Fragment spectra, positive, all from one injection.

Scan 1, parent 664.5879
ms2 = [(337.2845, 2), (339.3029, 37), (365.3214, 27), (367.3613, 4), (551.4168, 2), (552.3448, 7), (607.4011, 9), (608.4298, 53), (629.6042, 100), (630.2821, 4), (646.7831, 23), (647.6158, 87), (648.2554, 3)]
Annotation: Reads as inorganic or metal-containing ion. Retention time: 23.9 min.

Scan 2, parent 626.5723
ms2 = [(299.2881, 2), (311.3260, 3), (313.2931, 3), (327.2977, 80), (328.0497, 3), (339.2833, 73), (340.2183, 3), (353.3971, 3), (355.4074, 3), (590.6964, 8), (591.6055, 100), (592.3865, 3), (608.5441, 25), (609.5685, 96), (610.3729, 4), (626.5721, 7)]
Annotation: Ion formula probably C38H76NO5+. Some main peaks are unassigned, so the spectrum may be mixed. Retention time: 23.9 min.

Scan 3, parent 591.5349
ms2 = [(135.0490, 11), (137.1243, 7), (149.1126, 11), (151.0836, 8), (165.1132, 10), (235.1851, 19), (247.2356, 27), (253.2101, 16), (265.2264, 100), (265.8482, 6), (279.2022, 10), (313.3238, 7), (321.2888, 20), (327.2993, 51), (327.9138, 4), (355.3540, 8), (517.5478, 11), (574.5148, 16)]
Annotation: The ion is C38H71O4+. This scan alone may not settle the call. Some main peaks are unassigned, so the spectrum may be mixed. Retention time: 23.9 min.

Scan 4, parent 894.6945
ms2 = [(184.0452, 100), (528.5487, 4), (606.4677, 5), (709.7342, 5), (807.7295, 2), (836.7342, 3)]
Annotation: Ion formula probably C52H97NO8P+. Retention time: 24.2 min.

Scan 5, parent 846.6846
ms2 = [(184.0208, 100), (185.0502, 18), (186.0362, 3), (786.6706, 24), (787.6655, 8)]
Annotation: Ion formula probably C48H95NO8P+. The selected precursor is its M+2 isotope peak. Retention time: 24.4 min.

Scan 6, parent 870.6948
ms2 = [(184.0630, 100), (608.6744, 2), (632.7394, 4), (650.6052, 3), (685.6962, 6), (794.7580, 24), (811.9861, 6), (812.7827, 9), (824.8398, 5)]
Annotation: Ion formula probably C50H97NO8P+. Retention time: 24.8 min.

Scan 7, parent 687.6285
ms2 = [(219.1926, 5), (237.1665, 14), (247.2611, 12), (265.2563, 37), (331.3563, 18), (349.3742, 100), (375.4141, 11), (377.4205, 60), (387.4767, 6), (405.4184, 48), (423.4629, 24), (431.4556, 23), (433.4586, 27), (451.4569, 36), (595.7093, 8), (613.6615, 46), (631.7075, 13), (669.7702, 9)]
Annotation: Ion formula probably C45H83O4+. Some main peaks are unassigned, so the spectrum may be mixed. Retention time: 26.1 min.

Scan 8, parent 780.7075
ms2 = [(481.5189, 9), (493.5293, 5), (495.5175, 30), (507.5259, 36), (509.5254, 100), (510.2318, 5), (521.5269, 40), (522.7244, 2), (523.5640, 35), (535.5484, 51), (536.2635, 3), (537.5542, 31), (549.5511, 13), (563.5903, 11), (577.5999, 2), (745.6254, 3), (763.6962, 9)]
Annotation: The ion is C48H94NO6+. This scan alone may not settle the call. Retention time: 27.3 min.

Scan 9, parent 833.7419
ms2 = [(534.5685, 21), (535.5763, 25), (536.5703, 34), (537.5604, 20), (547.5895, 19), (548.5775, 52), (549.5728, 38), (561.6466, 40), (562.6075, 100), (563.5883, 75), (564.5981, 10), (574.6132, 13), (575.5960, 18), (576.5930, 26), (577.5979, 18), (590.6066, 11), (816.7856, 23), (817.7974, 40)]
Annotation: Ion formula probably C52H98NO6+. The selected precursor is its M+1 isotope peak. Retention time: 27.3 min.

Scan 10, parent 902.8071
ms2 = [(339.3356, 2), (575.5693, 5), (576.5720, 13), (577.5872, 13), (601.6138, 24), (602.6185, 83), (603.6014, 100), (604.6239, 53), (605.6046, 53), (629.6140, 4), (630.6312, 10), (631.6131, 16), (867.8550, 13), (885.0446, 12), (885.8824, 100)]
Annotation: Ion formula probably C57H106NO6+. The selected precursor is its M+2 isotope peak. Retention time: 28.0 min.

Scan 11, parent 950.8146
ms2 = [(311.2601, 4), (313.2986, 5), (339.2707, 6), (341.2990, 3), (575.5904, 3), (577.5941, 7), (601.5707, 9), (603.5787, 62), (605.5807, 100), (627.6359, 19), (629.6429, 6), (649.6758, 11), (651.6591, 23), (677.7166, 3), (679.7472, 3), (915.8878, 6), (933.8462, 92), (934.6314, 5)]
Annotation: Ion formula probably C61H108NO6+. Some main peaks are unassigned, so the spectrum may be mixed. Retention time: 28.1 min.

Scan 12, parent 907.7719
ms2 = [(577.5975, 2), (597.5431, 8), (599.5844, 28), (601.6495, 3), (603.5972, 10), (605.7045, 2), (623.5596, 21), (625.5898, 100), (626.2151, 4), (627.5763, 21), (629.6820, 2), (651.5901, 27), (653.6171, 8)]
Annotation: Ion formula probably C57H104NaO6+. Retention time: 28.6 min.

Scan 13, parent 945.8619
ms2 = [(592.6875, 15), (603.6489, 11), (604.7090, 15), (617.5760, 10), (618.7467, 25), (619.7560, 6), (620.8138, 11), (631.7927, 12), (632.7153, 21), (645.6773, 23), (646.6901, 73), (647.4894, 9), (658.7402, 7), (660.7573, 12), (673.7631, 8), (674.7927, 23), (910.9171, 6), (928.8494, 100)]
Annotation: Ion formula probably C59H113N2O6+. This ion alone may not settle the call. Retention time: 29.3 min.

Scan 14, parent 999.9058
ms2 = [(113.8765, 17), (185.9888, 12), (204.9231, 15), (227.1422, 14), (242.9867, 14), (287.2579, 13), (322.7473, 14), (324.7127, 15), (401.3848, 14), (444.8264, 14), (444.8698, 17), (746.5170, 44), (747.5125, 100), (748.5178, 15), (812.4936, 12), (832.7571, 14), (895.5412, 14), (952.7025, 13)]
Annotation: Ion formula probably C63H119N2O6+. This ion alone may not settle the call. Retention time: 29.8 min.

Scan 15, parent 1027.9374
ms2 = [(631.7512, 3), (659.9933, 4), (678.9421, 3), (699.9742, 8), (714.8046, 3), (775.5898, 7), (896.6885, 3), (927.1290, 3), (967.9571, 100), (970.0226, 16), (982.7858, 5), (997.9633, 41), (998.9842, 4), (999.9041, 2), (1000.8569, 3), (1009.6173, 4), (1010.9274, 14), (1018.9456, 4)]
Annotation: Ion formula probably C65H123N2O6+. This ion alone may not settle the call. Retention time: 30.6 min.

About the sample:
Organism: Homo sapiens
MS platform: LTQ Orbitrap Velos
Dose: 30 uM
Material: cultured cells (lipid extract)
Time: 72 h
Strain: Huh7 cell line
Method: positive ion mode lipidomics, LC-MS/MS
Project: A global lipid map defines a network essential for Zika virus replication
